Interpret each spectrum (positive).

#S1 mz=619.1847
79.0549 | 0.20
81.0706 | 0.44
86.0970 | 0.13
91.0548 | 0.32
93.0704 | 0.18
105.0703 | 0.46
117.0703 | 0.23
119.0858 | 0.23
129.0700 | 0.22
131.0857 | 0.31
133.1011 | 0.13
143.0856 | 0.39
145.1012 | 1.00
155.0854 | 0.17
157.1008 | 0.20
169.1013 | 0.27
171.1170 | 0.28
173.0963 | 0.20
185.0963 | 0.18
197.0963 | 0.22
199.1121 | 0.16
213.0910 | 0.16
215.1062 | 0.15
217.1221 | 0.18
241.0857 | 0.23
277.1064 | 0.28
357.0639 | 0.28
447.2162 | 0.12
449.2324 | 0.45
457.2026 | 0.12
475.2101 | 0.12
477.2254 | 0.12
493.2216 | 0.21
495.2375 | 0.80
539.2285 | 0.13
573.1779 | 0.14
Losses from the precursor: SO3 to 539.2285. Fragments with one fitting formula: 171.1170 C13H15+, 169.1013 C13H13+, 155.0854 C12H11+, 145.1012 C11H13+, 143.0856 C11H11+, 133.1011 C10H13+, 131.0857 C10H11+, 129.0700 C10H9+, 119.0858 C9H11+, 117.0703 C9H9+, 105.0703 C8H9+, 93.0704 C7H9+, 91.0548 C7H7+, 86.0970 C5H12N+. Often a marker: 91.0548 (benzyl or tropylium); isomers are possible. CE 27.5.

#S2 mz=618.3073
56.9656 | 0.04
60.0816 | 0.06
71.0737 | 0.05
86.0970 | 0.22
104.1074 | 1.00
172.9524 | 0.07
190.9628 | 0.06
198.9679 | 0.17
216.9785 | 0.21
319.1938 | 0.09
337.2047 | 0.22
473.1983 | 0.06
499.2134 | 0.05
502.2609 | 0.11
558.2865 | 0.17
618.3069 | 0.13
Losses from the precursor: C2H4O2 to 558.2865. Fragments with one fitting formula: 104.1074 C5H14NO+, 86.0970 C5H12N+. Often a marker: 104.1074 (choline), 86.0970 (leucine or isoleucine immonium); isomers are possible. CE 27.5.

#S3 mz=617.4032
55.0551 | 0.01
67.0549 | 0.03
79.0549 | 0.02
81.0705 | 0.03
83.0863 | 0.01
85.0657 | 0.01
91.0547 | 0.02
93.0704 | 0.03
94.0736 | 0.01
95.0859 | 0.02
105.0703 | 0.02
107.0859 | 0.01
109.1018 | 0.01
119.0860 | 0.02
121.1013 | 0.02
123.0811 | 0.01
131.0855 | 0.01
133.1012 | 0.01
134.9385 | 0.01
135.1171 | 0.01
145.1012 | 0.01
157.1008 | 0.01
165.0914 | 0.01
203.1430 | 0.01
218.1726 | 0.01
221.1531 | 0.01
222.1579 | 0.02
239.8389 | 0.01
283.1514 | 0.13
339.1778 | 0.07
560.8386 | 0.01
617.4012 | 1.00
Likely formula C34H58O8 ([M+Na]+, ion C34H58NaO8+). Confidence 0.77. CE 27.5.
Peak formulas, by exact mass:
55.0551 = C4H7+
67.0549 = C5H7+
79.0549 = C6H7+
81.0705 = C6H9+
83.0863 = C6H11+
85.0657 = C5H9O+
91.0547 = C7H7+
93.0704 = C7H9+
95.0859 = C7H11+
105.0703 = C8H9+
107.0859 = C8H11+
109.1018 = C8H13+
119.0860 = C9H11+
121.1013 = C9H13+
123.0811 = C8H11O+
131.0855 = C10H11+
133.1012 = C10H13+
135.1171 = C10H15+
145.1012 = C11H13+
157.1008 = C12H13+
165.0914 = C10H13O2+
203.1430 = C14H19O+
283.1514 = C13H24NaO5+
339.1778 = C16H28NaO6+
617.4012 = precursor

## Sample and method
Organism listed for the study: Taraxacum mongolicum
Acquired on: Q Exactive
Title: Reference metabolome of Taraxacum mongolicum, several tissues, redundant spectra removed
